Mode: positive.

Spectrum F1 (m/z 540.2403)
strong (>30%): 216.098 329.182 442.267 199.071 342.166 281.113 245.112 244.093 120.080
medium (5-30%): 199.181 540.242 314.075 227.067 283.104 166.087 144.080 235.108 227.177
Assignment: Ion C20H39N5O10P+, likely [M+H]+ of C20H38N5O10P; structure open. This scan alone may not settle the call. Observed at 2.0 min.
Assigned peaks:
120.080 C8H10N+
144.080 C10H10N+
227.177 C17H23+
540.242 C20H39N5O10P+ (precursor)

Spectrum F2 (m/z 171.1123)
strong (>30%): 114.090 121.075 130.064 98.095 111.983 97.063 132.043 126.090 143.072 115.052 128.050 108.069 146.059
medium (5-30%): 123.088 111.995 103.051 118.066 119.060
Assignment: Ion C8H15N2O2+, likely [M+H]+ of C8H14N2O2; structure open. Some main peaks are unassigned, so the spectrum may be mixed. Observed at 2.0 min.

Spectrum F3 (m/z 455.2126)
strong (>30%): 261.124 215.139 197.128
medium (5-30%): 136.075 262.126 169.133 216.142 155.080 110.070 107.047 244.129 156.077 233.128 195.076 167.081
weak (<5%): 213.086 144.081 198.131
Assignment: Ion C20H31N4O8+, likely [M+H]+ of C20H30N4O8; structure open. Observed at 2.2 min.
Assigned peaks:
110.070 C5H8N3+
136.075 C8H10NO+
155.080 C7H11N2O2+
167.081 C8H11N2O2+
169.133 C9H17N2O+
195.076 C9H11N2O3+
197.128 C10H17N2O2+
213.086 C9H13N2O4+
215.139 C10H19N2O3+
233.128 C13H17N2O2+
261.124 C17H15N3+•
Chance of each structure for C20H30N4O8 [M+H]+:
CC(C)C(NC(=O)C1CCCN1C(=O)C(CCC(=O)O)NC(=O)C1CCC(=O)N1)C(=O)O (in silico) 0.13
none of these 0.87

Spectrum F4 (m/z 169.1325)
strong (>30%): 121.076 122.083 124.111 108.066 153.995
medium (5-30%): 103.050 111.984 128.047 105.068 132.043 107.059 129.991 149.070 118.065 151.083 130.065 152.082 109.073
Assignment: Ion formula C9H17N2O+; adduct and structure open. This scan alone may not settle the call. Some main peaks are unassigned, so the spectrum may be mixed. Observed at 2.4 min.

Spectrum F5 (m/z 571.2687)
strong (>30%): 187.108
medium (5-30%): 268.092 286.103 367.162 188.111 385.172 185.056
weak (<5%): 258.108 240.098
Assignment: Ion C24H39N6O10+, likely [M+H]+ of C24H38N6O10; structure open. Observed at 2.4 min.
Assigned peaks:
187.108 C8H15N2O3+
367.162 C21H23N2O4+

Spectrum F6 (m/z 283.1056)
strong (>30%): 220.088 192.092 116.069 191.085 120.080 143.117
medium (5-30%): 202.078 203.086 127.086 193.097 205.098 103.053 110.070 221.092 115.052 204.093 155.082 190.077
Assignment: Ion formula C14H16N2NaO3+; adduct and structure open. This ion alone may not settle the call. Observed at 2.4 min.

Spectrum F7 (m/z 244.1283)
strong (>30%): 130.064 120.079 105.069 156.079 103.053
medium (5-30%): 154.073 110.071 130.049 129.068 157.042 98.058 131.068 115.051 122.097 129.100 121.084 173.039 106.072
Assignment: By mass alone: 130.049 C5H8NO3+, 105.069 C8H9+. Ranked ion formulas (unconfirmed): C10H18N3O4+, score 0.19. Observed at 2.5 min.

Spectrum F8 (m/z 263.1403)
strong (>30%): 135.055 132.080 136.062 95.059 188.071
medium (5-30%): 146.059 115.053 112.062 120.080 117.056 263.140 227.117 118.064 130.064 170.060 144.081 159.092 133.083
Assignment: [M+H]+ of C14H18N2O3; a weak lead is Prolylyphenylalanine, O=C(O)C(Cc1ccccc1)NC(=O)C1CCCN1 or something close to it. This spectrum alone may not be enough to confirm it. Observed at 2.7 min.
Assigned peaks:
95.059 C5H7N2+ (C9H12O3 lost)
115.053 C9H7+ (C5H12N2O3 lost)
117.056 C8H7N+•
118.064 C8H8N+ (C6H11NO3 lost)
120.080 C8H10N+ (C6H9NO3 lost)
130.064 C9H8N+ (C5H11NO3 lost)
132.080 C9H10N+ (C5H9NO3 lost)
135.055 C7H7N2O+ (C7H12O2 lost)
136.062 C7H8N2O+•
146.059 C9H8NO+ (C5H11NO2 lost)
159.092 C10H11N2+ (C4H8O3 lost)
188.071 C11H10NO2+ (C3H9NO lost)
227.117 C14H15N2O+ (2 H2O lost)
263.140 C14H19N2O3+ (precursor)
Chance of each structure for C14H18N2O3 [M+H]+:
Prolylyphenylalanine, O=C(O)C(Cc1ccccc1)NC(=O)C1CCCN1 0.48
none of these 0.52

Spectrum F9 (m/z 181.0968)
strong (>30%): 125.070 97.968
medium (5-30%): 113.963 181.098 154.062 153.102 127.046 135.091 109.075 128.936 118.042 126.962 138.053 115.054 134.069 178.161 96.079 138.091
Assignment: Tentative composition C9H13N2O2+. Possibly formed in the source. Observed at 2.8 min.

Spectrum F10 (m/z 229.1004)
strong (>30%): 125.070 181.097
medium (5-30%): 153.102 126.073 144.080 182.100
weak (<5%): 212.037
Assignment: [M+H]+ of C10H16N2O2S; a weak lead is cyclo(methionylpropyl), CSCCC1NC(=O)C2CCCN2C1=O or something close to it. Observed at 2.8 min.
Assigned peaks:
125.070 C6H9N2O+ (C4H8OS lost)
144.080 C10H10N+ (H7NO2S lost)
153.102 C8H13N2O+ (C2H4OS lost)
181.097 C9H13N2O2+ (CH4S lost)
Chance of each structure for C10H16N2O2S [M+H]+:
cyclo(methionylpropyl), CSCCC1NC(=O)C2CCCN2C1=O 0.56
none of these 0.44

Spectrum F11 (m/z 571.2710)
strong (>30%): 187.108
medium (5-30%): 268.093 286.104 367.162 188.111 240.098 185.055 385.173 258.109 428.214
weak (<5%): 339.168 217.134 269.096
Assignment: Ion C24H39N6O10+, likely [M+H]+ of C24H38N6O10; structure open. Observed at 3.2 min.
Assigned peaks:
187.108 C8H15N2O3+
367.162 C21H23N2O4+
385.173 C21H25N2O5+ (C3H14N4O5 lost)
428.214 C23H30N3O5+ (CH9N3O5 lost)

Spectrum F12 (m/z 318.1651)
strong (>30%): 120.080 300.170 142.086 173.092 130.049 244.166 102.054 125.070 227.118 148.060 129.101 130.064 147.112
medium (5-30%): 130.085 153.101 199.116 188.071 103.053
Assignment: Tentative composition C13H24N3O6+. Observed at 3.3 min.
Assigned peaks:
102.054 C4H8NO2+
103.053 C8H7+
120.080 C8H10N+ (C5H14N2O6 lost)
125.070 C6H9N2O+ (C7H15NO5 lost)
130.049 C5H8NO3+ (C8H16N2O3 lost)
130.064 C9H8N+ (C4H16N2O6 lost)
130.085 C6H12NO2+ (C7H12N2O4 lost)
142.086 C7H12NO2+ (C6H12N2O4 lost)
147.112 C6H15N2O2+ (C7H9NO4 lost)
148.060 C5H10NO4+ (C8H14N2O2 lost)
153.101 C8H13N2O+ (C5H11NO5 lost)
173.092 C7H13N2O3+ (C6H11NO3 lost)

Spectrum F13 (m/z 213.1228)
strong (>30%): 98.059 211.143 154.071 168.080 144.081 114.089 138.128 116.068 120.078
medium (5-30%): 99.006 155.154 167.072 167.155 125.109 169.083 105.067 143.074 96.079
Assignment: Tentative composition C10H17N2O3+. This spectrum alone may not be enough to confirm it. Some main peaks are unassigned, so the spectrum may be mixed. Observed at 3.3 min.

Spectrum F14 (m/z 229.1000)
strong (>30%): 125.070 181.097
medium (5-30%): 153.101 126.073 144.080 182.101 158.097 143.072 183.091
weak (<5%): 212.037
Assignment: [M+H]+ of C10H16N2O2S; a weak lead is cyclo(methionylpropyl), CSCCC1NC(=O)C2CCCN2C1=O or something close to it. Observed at 3.4 min.
Assigned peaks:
125.070 C6H9N2O+ (C4H8OS lost)
144.080 C10H10N+ (H7NO2S lost)
153.101 C8H13N2O+ (C2H4OS lost)
181.097 C9H13N2O2+ (CH4S lost)
Chance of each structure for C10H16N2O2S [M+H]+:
cyclo(methionylpropyl), CSCCC1NC(=O)C2CCCN2C1=O 0.56
none of these 0.44

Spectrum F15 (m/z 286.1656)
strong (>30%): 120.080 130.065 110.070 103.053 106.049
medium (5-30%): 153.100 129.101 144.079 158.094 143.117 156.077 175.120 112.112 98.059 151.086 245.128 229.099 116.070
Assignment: By mass alone: 120.080 C8H10N+, 116.070 C5H10NO2+, 112.112 C7H14N+, 106.049 C3H8NO3+. Possible markers: 120.080 (phenylalanine immonium). Observed at 3.4 min.

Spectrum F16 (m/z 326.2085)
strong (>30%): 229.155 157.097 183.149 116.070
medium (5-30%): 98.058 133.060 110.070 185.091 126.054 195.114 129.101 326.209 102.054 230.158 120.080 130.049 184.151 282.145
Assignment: Tentative composition C16H28N3O4+. This spectrum alone may not be enough to confirm it. Observed at 3.4 min.
Assigned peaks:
98.058 C5H8NO+
102.054 C4H8NO2+
110.070 C5H8N3+
116.070 C5H10NO2+
120.080 C8H10N+
126.054 C6H8NO2+
130.049 C5H8NO3+ (C11H20N2O lost)
133.060 C4H9N2O3+ (C12H19NO lost)
157.097 C7H13N2O2+ (C9H15NO2 lost)
183.149 C10H19N2O+ (C6H9NO3 lost)
185.091 C8H13N2O3+ (C8H15NO lost)
195.114 C15H15+ (CH13N3O4 lost)
229.155 C14H19N3+•
326.209 C16H28N3O4+ (precursor)

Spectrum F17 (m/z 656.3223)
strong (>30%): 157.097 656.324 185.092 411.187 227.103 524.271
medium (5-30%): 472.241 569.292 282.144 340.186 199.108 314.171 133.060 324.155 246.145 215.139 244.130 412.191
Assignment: [M+H]+ of C28H45N7O11; a weak lead is CCC(C)C(NC(=O)C(CCC(=O)O)NC(=O)C1CCCN1C(=O)C1CCCN1C(=O)C(N)CO)C(=O)NC(CC(N)=O)C(=O)O or something close to it. Observed at 3.5 min.
Assigned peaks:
133.060 C4H9N2O3+
157.097 C7H13N2O2+
185.092 C8H13N2O3+
199.108 C9H15N2O3+
215.139 C10H19N2O3+
227.103 C11H11N6+
411.187 C18H27N4O7+
472.241 C25H34N3O6+ (C3H12N4O5 lost)
656.324 C28H46N7O11+ (precursor)
Chance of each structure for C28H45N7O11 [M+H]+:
CCC(C)C(NC(=O)C(CCC(=O)O)NC(=O)C1CCCN1C(=O)C1CCCN1C(=O)C(N)CO)C(=O)NC(CC(N)=O)C(=O)O 0.28
none of these 0.72

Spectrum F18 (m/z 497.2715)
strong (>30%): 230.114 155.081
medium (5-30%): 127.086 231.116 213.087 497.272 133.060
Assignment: [M+H]+ of C22H36N6O7; a weak lead is CCC(C)C(NC(=O)C1CCCN1C(=O)CN)C(=O)N1CCCC1C(=O)NC(CC(N)=O)C(=O)O or something close to it. Class: Polypeptides. Observed at 3.5 min.
Assigned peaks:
127.086 C6H11N2O+
133.060 C4H9N2O3+
155.081 C7H11N2O2+
213.087 C10H9N6+
497.272 C22H37N6O7+ (precursor)
Chance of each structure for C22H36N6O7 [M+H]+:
CCC(C)C(NC(=O)C1CCCN1C(=O)CN)C(=O)N1CCCC1C(=O)NC(CC(N)=O)C(=O)O 0.30
CC(C)CC(NC(=O)C1CCCN1C(=O)CN)C(=O)N1CCCC1C(=O)NC(CC(N)=O)C(=O)O (in silico) 0.10
none of these 0.60

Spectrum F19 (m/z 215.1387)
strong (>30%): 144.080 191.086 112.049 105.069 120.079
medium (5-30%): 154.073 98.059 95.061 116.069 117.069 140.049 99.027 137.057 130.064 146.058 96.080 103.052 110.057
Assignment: Tentative composition C10H19N2O3+. Possibly formed in the source. Observed at 3.6 min.
Assigned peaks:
95.061 C5H7N2+ (C5H12O3 lost)
96.080 C6H10N+ (C4H9NO3 lost)
98.059 C5H8NO+ (C5H11NO2 lost)
105.069 C8H9+ (C2H10N2O3 lost)
116.069 C5H10NO2+ (C5H9NO lost)
117.069 C9H9+ (CH10N2O3 lost)
120.079 C8H10N+ (C2H9NO3 lost)
130.064 C9H8N+ (CH11NO3 lost)
144.080 C10H10N+ (H9NO3 lost)
154.073 C7H10N2O2+•

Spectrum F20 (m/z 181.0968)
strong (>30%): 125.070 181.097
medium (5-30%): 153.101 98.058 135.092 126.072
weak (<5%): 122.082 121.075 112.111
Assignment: Ion formula C9H13N2O2+; adduct and structure open. This scan alone may not settle the call. Observed at 3.6 min.
Assigned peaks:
98.058 C5H8NO+ (C4H5NO lost)
121.075 C7H9N2+ (C2H4O2 lost)
125.070 C6H9N2O+ (C3H4O lost)
135.092 C8H11N2+ (CH2O2 lost)
153.101 C8H13N2O+ (CO lost)
181.097 C9H13N2O2+ (precursor)

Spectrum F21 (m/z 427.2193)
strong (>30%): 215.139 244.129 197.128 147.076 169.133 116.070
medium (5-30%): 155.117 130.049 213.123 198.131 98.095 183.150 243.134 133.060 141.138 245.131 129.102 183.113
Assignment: Tentative composition C19H31N4O7+. Observed at 3.7 min.
Assigned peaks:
98.095 C6H12N+
116.070 C5H10NO2+
130.049 C5H8NO3+
133.060 C4H9N2O3+
141.138 C8H17N2+
147.076 C5H11N2O3+
155.117 C8H15N2O+
169.133 C9H17N2O+
197.128 C10H17N2O2+
213.123 C10H17N2O3+
215.139 C10H19N2O3+
243.134 C14H17N3O+•

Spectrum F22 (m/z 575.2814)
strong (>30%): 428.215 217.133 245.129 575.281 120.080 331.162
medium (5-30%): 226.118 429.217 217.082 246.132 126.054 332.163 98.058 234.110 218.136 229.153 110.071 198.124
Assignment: Likely NC(=O)CCC(NC(=O)C1CCCN1C(=O)C1CCCN1C(=O)C(N)Cc1ccccc1)C(=O)NC(CO)C(=O)O or a close isomer (C27H38N6O8, [M+H]+). Observed at 3.7 min.
Assigned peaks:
110.071 C5H8N3+
120.080 C8H10N+
126.054 C6H8NO2+
217.133 C13H17N2O+
229.153 C11H21N2O3+
245.129 C14H17N2O2+
428.215 C23H30N3O5+ (C4H9N3O3 lost)
575.281 C27H39N6O8+ (precursor)
Chance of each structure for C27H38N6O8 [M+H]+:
NC(=O)CCC(NC(=O)C1CCCN1C(=O)C1CCCN1C(=O)C(N)Cc1ccccc1)C(=O)NC(CO)C(=O)O 0.75
none of these 0.25

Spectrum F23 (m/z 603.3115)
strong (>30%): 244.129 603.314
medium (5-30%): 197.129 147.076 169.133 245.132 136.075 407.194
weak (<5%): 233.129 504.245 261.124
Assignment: Likely CC(C)C(N)C(=O)N1CCCC1C(=O)NC(Cc1ccc(O)cc1)C(=O)N1CCCC1C(=O)NC(CCC(N)=O)C(=O)O or a close isomer (C29H42N6O8, [M+H]+). Observed at 3.7 min.
Assigned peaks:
136.075 C8H10NO+
147.076 C5H11N2O3+
169.133 C9H17N2O+
407.194 C24H27N2O4+ (C5H16N4O4 lost)
603.314 C29H43N6O8+ (precursor)
Chance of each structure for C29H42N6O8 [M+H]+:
CC(C)C(N)C(=O)N1CCCC1C(=O)NC(Cc1ccc(O)cc1)C(=O)N1CCCC1C(=O)NC(CCC(N)=O)C(=O)O 0.78
none of these 0.22

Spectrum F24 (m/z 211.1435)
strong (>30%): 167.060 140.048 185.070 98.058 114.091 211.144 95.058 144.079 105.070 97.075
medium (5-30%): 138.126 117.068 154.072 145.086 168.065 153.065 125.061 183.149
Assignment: Tentative composition C11H19N2O2+. Some main peaks are unassigned, so the spectrum may be mixed. Observed at 3.8 min.

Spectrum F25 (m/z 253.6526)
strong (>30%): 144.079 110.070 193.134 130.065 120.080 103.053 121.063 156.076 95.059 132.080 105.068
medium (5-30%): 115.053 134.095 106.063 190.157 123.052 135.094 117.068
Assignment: No annotation. Observed at 3.8 min.

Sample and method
Organism or sample type: Photorhabdus or Xenorhabdus
Instrument: impact
Preparation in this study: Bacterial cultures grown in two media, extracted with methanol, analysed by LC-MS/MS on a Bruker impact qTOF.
Method: Bruker impact qTOF LC-MS/MS
Material: bacterial culture extract
Extract: methanol
Study: PhotoXeno Thai screen
